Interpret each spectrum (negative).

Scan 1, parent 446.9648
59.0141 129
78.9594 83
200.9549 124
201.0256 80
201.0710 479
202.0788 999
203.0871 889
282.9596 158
By mass alone: 59.0141 C2H3O2-. Ranked ion formulas (unconfirmed): C20H13BrClO5-, score 0.10. Eluted at 7.3 min. Collision energy 40.

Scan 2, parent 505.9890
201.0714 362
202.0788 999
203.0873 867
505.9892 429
Probably not a sample metabolite as such: copper adduct ion, CuC13H18N3O12Cl-. Eluted at 7.3 min. Collision energy 10.

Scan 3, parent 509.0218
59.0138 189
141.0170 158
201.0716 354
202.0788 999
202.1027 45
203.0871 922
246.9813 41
Probably not a sample metabolite as such: copper adduct ion, CuC15H18N4O12-. Eluted at 7.3 min. Collision energy 40.

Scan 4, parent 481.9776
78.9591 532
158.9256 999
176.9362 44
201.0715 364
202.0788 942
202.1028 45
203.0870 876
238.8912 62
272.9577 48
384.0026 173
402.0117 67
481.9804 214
The ion is C9H15N3O14P3-. Some main peaks are unassigned, so the spectrum may be mixed. Eluted at 7.4 min. Collision energy 40.

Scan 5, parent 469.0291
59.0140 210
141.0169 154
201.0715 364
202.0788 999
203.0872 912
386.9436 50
Probably not a sample metabolite as such: copper adduct ion, CuC15H20NO12-. The spectrum may be mixed. Eluted at 7.4 min. Collision energy 40.

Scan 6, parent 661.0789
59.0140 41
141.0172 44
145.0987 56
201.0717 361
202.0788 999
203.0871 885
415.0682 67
By mass alone: 145.0987 C6H13N2O2-. Ranked ion formulas (unconfirmed): C27H21N2O18-, score 0.14. Eluted at 7.4 min. Collision energy 40.

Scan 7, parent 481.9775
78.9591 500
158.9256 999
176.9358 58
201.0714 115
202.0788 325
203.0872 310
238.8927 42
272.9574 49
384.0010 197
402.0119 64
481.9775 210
The ion is C9H15N3O14P3-. Some main peaks are unassigned, so the spectrum may be mixed. Eluted at 7.5 min. Collision energy 40.

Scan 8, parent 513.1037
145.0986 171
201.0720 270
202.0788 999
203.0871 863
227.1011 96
Probably not a sample metabolite as such: copper adduct ion, CuC17H28N3O11-. Eluted at 7.5 min. Collision energy 40.

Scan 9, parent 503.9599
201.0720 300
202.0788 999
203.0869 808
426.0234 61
Best ion formula, uncertain: C9H14N3NaO14P3-. This ion alone may not settle the call. Eluted at 7.5 min. Collision energy 10.

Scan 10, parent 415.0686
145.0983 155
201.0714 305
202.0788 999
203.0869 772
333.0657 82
Probably not a sample metabolite as such: copper adduct ion, CuC17H22NO7-. Eluted at 7.5 min. Collision energy 40.

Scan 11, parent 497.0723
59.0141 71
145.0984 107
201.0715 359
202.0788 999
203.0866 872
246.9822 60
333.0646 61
Probably not a sample metabolite as such: copper adduct ion, CuC18H26O12-. Eluted at 7.6 min. Collision energy 40.

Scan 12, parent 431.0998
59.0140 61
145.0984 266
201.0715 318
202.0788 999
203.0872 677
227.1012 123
By mass alone: 145.0984 C6H13N2O2-, 59.0140 C2H3O2-. Eluted at 7.6 min. Collision energy 40.

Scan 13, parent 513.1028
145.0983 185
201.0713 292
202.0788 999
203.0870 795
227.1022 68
Probably not a sample metabolite as such: copper adduct ion, CuC17H28N3O11-. Eluted at 7.6 min. Collision energy 40.

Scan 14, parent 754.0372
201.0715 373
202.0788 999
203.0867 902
Ranked ion formulas (unconfirmed): C28H20NO24-, score 0.28. Eluted at 7.6 min. Collision energy 40.

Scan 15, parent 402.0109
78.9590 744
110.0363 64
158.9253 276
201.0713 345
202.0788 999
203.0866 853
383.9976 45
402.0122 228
The ion is C9H14N3O11P2-. Some main peaks are unassigned, so the spectrum may be mixed. Eluted at 7.6 min. Collision energy 40.

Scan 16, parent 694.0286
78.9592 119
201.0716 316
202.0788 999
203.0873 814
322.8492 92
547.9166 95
Ranked ion formulas (unconfirmed): C16H26NO25P2-, score 0.40. Eluted at 7.6 min. Collision energy 40.

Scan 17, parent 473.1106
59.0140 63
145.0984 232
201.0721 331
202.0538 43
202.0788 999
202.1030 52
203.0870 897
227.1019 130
By mass alone: 145.0984 C6H13N2O2-, 59.0140 C2H3O2-. Eluted at 7.7 min. Collision energy 40.

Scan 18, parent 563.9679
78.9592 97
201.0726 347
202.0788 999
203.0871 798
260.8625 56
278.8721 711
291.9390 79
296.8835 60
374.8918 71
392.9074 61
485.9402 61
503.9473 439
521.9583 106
Losses from the precursor: C2H2O to 521.9583, C2H4O2 to 503.9473. Eluted at 7.7 min. Collision energy 40.

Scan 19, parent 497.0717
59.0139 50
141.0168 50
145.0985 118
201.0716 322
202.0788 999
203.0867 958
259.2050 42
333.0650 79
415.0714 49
Probably not a sample metabolite as such: copper adduct ion, CuC18H26O12-. Eluted at 7.7 min. Collision energy 40.

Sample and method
Acquired on: Thermo Orbitrap Exploris 120
Sample: run type: pooled QC; material: Tumor cells; chromatography: HILIC; Atlantis Premier BEH Z-HILIC Column (2.1 × 100 mm, 1.7 μm)
Study: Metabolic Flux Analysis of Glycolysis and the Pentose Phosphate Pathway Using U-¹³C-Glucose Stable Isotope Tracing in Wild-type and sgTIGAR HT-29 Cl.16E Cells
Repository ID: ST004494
